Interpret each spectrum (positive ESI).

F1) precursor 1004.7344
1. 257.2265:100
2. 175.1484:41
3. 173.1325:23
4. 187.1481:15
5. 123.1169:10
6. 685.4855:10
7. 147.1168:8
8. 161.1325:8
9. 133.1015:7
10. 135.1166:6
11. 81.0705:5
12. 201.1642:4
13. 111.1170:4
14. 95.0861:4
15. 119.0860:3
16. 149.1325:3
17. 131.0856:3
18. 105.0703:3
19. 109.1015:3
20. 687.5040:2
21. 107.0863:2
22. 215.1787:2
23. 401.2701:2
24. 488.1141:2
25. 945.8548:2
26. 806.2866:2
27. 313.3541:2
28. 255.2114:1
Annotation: No confident match or formula. Eluted at 5.8 min.

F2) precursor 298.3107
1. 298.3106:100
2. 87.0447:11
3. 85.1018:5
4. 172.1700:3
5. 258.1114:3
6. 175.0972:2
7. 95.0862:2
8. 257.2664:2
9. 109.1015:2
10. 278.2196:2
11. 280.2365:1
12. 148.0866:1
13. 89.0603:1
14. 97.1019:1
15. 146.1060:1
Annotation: Ion formula probably C19H40NO+. Eluted at 5.8 min.

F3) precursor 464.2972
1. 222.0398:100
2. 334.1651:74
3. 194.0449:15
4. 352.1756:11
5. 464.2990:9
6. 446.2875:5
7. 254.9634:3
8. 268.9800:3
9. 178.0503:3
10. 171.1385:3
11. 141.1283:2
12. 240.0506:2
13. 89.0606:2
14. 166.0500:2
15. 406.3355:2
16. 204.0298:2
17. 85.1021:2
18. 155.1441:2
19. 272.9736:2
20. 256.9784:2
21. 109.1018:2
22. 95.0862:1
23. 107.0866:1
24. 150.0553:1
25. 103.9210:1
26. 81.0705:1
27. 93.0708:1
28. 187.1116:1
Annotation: Candidate ion formulas, none certain: C24H43NNaO6+ 0.16. Eluted at 5.8 min.

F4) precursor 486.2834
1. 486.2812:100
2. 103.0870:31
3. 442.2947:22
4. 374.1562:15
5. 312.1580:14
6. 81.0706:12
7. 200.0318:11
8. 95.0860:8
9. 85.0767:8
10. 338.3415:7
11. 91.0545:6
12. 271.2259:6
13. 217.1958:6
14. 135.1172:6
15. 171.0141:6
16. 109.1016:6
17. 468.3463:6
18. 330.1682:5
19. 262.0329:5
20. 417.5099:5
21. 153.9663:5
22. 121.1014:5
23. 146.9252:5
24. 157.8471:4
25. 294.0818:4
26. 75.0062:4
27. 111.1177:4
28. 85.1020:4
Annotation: Neutral losses: CO2 to 442.2947. Eluted at 5.8 min.

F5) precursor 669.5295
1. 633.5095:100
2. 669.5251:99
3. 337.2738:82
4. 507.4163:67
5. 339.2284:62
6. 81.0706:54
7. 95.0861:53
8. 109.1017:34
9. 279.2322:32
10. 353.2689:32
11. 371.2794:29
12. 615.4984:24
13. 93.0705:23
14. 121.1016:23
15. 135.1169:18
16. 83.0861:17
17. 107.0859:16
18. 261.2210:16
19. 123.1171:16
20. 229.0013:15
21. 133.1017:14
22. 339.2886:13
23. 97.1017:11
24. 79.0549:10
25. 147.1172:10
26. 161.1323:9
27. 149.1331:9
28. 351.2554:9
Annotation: Neutral losses: 2 H2O to 633.5095, 3 H2O to 615.4984. Eluted at 5.9 min.

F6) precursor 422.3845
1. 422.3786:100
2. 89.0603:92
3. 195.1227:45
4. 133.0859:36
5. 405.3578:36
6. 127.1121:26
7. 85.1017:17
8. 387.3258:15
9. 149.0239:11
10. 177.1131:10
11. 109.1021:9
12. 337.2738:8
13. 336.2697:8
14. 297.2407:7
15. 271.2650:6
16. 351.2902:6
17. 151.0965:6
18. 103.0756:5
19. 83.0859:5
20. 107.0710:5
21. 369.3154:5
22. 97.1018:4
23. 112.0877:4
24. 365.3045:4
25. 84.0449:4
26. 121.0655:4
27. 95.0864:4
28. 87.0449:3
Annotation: Neutral losses: NH3 to 405.3578. Eluted at 5.9 min.

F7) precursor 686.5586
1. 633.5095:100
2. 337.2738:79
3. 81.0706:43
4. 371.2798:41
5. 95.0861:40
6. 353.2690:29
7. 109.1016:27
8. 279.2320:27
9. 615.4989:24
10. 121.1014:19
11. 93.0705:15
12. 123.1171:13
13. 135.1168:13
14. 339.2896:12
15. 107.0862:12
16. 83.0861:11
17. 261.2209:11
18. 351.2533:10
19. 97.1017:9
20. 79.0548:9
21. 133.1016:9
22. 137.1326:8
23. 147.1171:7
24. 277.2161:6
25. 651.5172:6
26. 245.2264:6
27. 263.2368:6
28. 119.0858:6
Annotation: Ion formula probably C39H76NO8+. Eluted at 5.9 min.
Assigned peaks: m/z 633.5095 C39H69O6+ loss of 2 H2O + NH3; m/z 615.4989 C39H67O5+ loss of H9NO3; m/z 371.2798 C21H39O5+; m/z 353.2690 C21H37O4+; m/z 351.2533 C21H35O4+; m/z 339.2896 C21H39O3+; m/z 337.2738 C21H37O3+; m/z 279.2320 C18H31O2+; m/z 277.2161 C18H29O2+; m/z 263.2368 C18H31O+; m/z 245.2264 C18H29+; m/z 147.1171 C11H15+; m/z 137.1326 C10H17+; m/z 135.1168 C10H15+; m/z 133.1016 C10H13+; m/z 123.1171 C9H15+; m/z 121.1014 C9H13+; m/z 119.0858 C9H11+; m/z 109.1016 C8H13+; m/z 107.0862 C8H11+; m/z 97.1017 C7H13+; m/z 95.0861 C7H11+; m/z 93.0705 C7H9+; m/z 83.0861 C6H11+; m/z 81.0706 C6H9+; m/z 79.0548 C6H7+

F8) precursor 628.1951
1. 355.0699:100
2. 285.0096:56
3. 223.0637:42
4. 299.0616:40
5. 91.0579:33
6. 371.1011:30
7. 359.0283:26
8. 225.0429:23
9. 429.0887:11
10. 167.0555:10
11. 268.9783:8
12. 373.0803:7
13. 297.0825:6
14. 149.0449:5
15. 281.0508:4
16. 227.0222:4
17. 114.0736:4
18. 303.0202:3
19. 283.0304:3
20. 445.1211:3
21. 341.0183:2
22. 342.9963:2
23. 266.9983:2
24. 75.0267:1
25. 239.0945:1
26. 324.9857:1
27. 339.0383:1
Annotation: Reads as siloxane background ion. Estimated probability 0.95. Eluted at 5.9 min.

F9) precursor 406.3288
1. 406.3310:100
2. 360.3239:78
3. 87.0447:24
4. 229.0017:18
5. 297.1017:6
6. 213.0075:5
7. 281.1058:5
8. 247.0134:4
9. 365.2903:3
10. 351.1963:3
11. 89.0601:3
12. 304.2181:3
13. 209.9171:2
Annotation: Ion formula probably C23H45NNaO3+. Another ion of the same compound would help confirm this. Estimated probability 0.62. Eluted at 5.9 min.
Assigned peaks: m/z 406.3310 precursor; m/z 360.3239 C22H43NNaO+ loss of CH2O2; m/z 87.0447 C4H7O2+

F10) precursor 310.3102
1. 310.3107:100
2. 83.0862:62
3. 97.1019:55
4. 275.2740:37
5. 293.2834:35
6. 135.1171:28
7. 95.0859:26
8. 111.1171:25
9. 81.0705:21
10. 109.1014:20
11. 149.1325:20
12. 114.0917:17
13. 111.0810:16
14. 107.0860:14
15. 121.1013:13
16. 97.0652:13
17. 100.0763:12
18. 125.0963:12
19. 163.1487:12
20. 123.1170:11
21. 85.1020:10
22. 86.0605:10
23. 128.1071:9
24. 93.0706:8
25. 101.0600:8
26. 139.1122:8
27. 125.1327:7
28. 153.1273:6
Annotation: C20H40NO+; most likely C20H39NO as [M+H]+. No structure assigned. Estimated probability 0.81. Eluted at 5.9 min.
Assigned peaks: m/z 310.3107 precursor; m/z 275.2740 C20H35+ loss of H2O + NH3; m/z 163.1487 C12H19+ loss of C8H21NO; m/z 153.1273 C10H17O+ loss of C10H23N; m/z 149.1325 C11H17+ loss of C9H23NO; m/z 139.1122 C9H15O+ loss of C11H25N; m/z 135.1171 C10H15+ loss of C10H25NO; m/z 128.1071 C7H14NO+ loss of C13H26; m/z 125.1327 C9H17+ loss of C11H23NO; m/z 125.0963 C8H13O+ loss of C12H27N; m/z 123.1170 C9H15+ loss of C11H25NO; m/z 121.1013 C9H13+ loss of C11H27NO; m/z 114.0917 C6H12NO+ loss of C14H28; m/z 111.1171 C8H15+ loss of C12H25NO; m/z 111.0810 C7H11O+ loss of C13H29N; m/z 109.1014 C8H13+; m/z 107.0860 C8H11+; m/z 100.0763 C5H10NO+; m/z 97.1019 C7H13+; m/z 97.0652 C6H9O+; m/z 95.0859 C7H11+; m/z 93.0706 C7H9+; m/z 86.0605 C4H8NO+; m/z 85.1020 C6H13+; m/z 83.0862 C6H11+; m/z 81.0705 C6H9+

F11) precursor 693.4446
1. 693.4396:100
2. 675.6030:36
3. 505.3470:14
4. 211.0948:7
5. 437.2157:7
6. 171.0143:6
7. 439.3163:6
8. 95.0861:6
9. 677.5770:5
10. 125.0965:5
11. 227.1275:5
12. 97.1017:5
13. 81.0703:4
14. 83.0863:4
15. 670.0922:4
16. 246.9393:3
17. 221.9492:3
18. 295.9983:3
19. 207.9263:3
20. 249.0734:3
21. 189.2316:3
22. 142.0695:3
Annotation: Unassigned. Eluted at 5.9 min.

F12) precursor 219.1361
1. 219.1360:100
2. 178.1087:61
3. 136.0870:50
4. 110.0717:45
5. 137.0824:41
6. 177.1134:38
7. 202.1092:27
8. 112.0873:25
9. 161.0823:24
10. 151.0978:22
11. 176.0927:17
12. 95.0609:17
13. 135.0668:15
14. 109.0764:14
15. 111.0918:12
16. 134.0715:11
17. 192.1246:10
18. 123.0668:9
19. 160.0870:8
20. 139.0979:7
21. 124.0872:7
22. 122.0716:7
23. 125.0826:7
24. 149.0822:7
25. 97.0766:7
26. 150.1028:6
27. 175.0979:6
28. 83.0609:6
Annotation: Ion formula probably C10H15N6+. Estimated probability 0.74. Eluted at 5.9 min.
Assigned peaks: m/z 219.1360 precursor; m/z 202.1092 C10H12N5+ loss of NH3; m/z 192.1246 C9H14N5+ loss of HCN; m/z 178.1087 C8H12N5+ loss of C2H3N; m/z 176.0927 C8H10N5+ loss of C2H5N; m/z 175.0979 C9H11N4+ loss of CH4N2; m/z 161.0823 C8H9N4+ loss of C2H6N2; m/z 160.0870 C9H10N3+ loss of CH5N3; m/z 151.0978 C7H11N4+ loss of C3H4N2; m/z 150.1028 C8H12N3+ loss of C2H3N3; m/z 149.0822 C7H9N4+ loss of C3H6N2; m/z 139.0979 C6H11N4+ loss of C4H4N2; m/z 137.0824 C6H9N4+ loss of C4H6N2; m/z 136.0870 C7H10N3+ loss of C3H5N3; m/z 135.0668 C6H7N4+ loss of C4H8N2; m/z 134.0715 C7H8N3+ loss of C3H7N3; m/z 125.0826 C5H9N4+ loss of C5H6N2; m/z 124.0872 C6H10N3+ loss of C4H5N3; m/z 123.0668 C5H7N4+ loss of C5H8N2; m/z 122.0716 C6H8N3+ loss of C4H7N3; m/z 112.0873 C5H10N3+ loss of C5H5N3; m/z 111.0918 C6H11N2+ loss of C4H4N4; m/z 110.0717 C5H8N3+ loss of C5H7N3; m/z 109.0764 C6H9N2+ loss of C4H6N4; m/z 97.0766 C5H9N2+ loss of C5H6N4; m/z 95.0609 C5H7N2+ loss of C5H8N4; m/z 83.0609 C4H7N2+ loss of C6H8N4

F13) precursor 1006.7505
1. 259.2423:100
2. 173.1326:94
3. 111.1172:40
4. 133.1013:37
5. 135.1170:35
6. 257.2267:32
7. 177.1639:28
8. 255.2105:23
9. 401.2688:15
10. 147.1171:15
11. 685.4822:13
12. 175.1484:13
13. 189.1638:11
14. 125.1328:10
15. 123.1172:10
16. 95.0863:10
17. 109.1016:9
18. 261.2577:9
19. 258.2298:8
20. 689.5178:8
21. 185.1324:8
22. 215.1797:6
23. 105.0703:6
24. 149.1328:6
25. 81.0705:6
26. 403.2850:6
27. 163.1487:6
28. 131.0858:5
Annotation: Unassigned. Eluted at 5.9 min.

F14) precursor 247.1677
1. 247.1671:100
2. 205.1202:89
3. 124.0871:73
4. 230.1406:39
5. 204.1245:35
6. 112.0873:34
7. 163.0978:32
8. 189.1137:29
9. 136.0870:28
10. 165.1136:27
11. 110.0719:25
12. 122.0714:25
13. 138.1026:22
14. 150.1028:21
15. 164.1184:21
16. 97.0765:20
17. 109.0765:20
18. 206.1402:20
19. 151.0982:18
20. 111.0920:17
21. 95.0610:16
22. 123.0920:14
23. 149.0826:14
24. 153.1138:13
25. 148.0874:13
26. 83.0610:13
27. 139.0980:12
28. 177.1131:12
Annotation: Ion formula probably C12H19N6+. Estimated probability 0.75. Eluted at 6.0 min.
Assigned peaks: m/z 247.1671 precursor; m/z 230.1406 C12H16N5+ loss of NH3; m/z 206.1402 C10H16N5+ loss of C2H3N; m/z 205.1202 C9H13N6+ loss of C3H6; m/z 204.1245 C10H14N5+ loss of C2H5N; m/z 189.1137 C10H13N4+ loss of C2H6N2; m/z 165.1136 C8H13N4+ loss of C4H6N2; m/z 164.1184 C9H14N3+ loss of C3H5N3; m/z 163.0978 C8H11N4+ loss of C4H8N2; m/z 153.1138 C7H13N4+ loss of C5H6N2; m/z 151.0982 C7H11N4+ loss of C5H8N2; m/z 150.1028 C8H12N3+ loss of C4H7N3; m/z 149.0826 C7H9N4+ loss of C5H10N2; m/z 148.0874 C8H10N3+ loss of C4H9N3; m/z 139.0980 C6H11N4+ loss of C6H8N2; m/z 138.1026 C7H12N3+ loss of C5H7N3; m/z 136.0870 C7H10N3+ loss of C5H9N3; m/z 124.0871 C6H10N3+ loss of C6H9N3; m/z 123.0920 C7H11N2+ loss of C5H8N4; m/z 122.0714 C6H8N3+ loss of C6H11N3; m/z 112.0873 C5H10N3+ loss of C7H9N3; m/z 111.0920 C6H11N2+ loss of C6H8N4; m/z 110.0719 C5H8N3+ loss of C7H11N3; m/z 109.0765 C6H9N2+ loss of C6H10N4; m/z 97.0765 C5H9N2+ loss of C7H10N4; m/z 95.0610 C5H7N2+ loss of C7H12N4; m/z 83.0610 C4H7N2+ loss of C8H12N4

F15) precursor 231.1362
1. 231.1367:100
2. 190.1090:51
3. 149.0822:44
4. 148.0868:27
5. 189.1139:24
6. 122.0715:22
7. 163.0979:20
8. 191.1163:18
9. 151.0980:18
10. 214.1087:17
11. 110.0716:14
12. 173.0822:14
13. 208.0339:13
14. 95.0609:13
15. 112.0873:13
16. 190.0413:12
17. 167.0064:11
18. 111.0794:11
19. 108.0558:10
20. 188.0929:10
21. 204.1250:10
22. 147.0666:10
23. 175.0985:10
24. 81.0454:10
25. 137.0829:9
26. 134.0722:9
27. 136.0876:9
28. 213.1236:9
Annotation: Ion formula probably C11H15N6+. Another ion of the same compound would help confirm this. Estimated probability 0.53. Eluted at 6.0 min.
Assigned peaks: m/z 231.1367 precursor; m/z 214.1087 C11H12N5+ loss of NH3; m/z 204.1250 C10H14N5+ loss of HCN; m/z 191.1163 C9H13N5+•; m/z 190.1090 C9H12N5+ loss of C2H3N; m/z 189.1139 C10H13N4+ loss of CH2N2; m/z 188.0929 C9H10N5+ loss of C2H5N; m/z 175.0985 C9H11N4+ loss of C2H4N2; m/z 173.0822 C9H9N4+ loss of C2H6N2; m/z 163.0979 C8H11N4+ loss of C3H4N2; m/z 151.0980 C7H11N4+ loss of C4H4N2; m/z 149.0822 C7H9N4+ loss of C4H6N2; m/z 148.0868 C8H10N3+ loss of C3H5N3; m/z 147.0666 C7H7N4+ loss of C4H8N2; m/z 137.0829 C6H9N4+ loss of C5H6N2; m/z 136.0876 C7H10N3+ loss of C4H5N3; m/z 134.0722 C7H8N3+ loss of C4H7N3; m/z 122.0715 C6H8N3+ loss of C5H7N3; m/z 112.0873 C5H10N3+ loss of C6H5N3; m/z 110.0716 C5H8N3+ loss of C6H7N3; m/z 108.0558 C5H6N3+ loss of C6H9N3; m/z 95.0609 C5H7N2+ loss of C6H8N4; m/z 81.0454 C4H5N2+ loss of C7H10N4

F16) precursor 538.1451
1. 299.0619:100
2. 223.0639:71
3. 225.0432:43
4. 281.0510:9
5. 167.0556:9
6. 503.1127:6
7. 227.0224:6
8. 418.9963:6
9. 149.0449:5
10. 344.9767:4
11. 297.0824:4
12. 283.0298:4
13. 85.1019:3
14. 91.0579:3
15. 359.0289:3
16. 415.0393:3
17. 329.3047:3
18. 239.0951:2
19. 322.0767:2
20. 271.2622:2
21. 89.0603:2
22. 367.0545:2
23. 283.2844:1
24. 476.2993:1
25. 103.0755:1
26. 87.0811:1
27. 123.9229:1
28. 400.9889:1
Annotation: Reads as siloxane background ion. Estimated probability 0.95. Eluted at 6.0 min.

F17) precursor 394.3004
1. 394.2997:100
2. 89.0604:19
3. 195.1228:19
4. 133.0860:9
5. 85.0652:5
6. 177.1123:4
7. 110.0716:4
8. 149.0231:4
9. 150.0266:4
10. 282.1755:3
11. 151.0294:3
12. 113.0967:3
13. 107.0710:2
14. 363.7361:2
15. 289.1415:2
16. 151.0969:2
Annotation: Unassigned. Eluted at 6.0 min.

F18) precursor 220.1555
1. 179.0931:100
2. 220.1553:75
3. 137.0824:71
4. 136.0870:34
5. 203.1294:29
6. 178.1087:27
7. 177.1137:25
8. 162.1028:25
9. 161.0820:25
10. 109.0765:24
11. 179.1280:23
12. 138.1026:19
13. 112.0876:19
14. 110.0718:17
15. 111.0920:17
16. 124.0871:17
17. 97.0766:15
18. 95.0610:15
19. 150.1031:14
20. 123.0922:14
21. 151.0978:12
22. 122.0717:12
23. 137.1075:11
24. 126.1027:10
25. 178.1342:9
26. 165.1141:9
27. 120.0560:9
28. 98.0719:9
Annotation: Ion formula probably C11H18N5+. Estimated probability 0.52. Eluted at 6.0 min.
Assigned peaks: m/z 220.1553 precursor; m/z 203.1294 C11H15N4+ loss of NH3; m/z 178.1342 C10H16N3+ loss of CH2N2; m/z 178.1087 C8H12N5+ loss of C3H6; m/z 165.1141 C8H13N4+ loss of C3H5N; m/z 162.1028 C9H12N3+ loss of C2H6N2; m/z 161.0820 C8H9N4+ loss of C3H9N; m/z 151.0978 C7H11N4+ loss of C4H7N; m/z 150.1031 C8H12N3+ loss of C3H6N2; m/z 138.1026 C7H12N3+ loss of C4H6N2; m/z 137.1075 C8H13N2+ loss of C3H5N3; m/z 137.0824 C6H9N4+ loss of C5H9N; m/z 136.0870 C7H10N3+ loss of C4H8N2; m/z 126.1027 C6H12N3+ loss of C5H6N2; m/z 124.0871 C6H10N3+ loss of C5H8N2; m/z 123.0922 C7H11N2+ loss of C4H7N3; m/z 122.0717 C6H8N3+ loss of C5H10N2; m/z 120.0560 C6H6N3+ loss of C5H12N2; m/z 112.0876 C5H10N3+ loss of C6H8N2; m/z 111.0920 C6H11N2+ loss of C5H7N3; m/z 110.0718 C5H8N3+ loss of C6H10N2; m/z 109.0765 C6H9N2+ loss of C5H9N3; m/z 98.0719 C4H8N3+ loss of C7H10N2; m/z 97.0766 C5H9N2+ loss of C6H9N3; m/z 95.0610 C5H7N2+ loss of C6H11N3

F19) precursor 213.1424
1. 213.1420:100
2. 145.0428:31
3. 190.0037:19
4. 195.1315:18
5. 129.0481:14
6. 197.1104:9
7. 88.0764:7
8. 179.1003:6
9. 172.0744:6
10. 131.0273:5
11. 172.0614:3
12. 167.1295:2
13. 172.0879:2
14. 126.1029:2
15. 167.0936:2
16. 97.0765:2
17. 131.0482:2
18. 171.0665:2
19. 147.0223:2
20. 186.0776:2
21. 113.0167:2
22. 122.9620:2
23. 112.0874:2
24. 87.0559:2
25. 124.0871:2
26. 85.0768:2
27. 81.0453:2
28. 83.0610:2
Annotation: Neutral losses: H2O to 195.1315. Eluted at 6.0 min.

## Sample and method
MS platform: Q Exactive
Study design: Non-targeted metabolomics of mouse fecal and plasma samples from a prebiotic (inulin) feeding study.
Run details: run type: blank
Data set: Plasma and Fecal Samples
Tags: metabolomics, plasma
MassIVE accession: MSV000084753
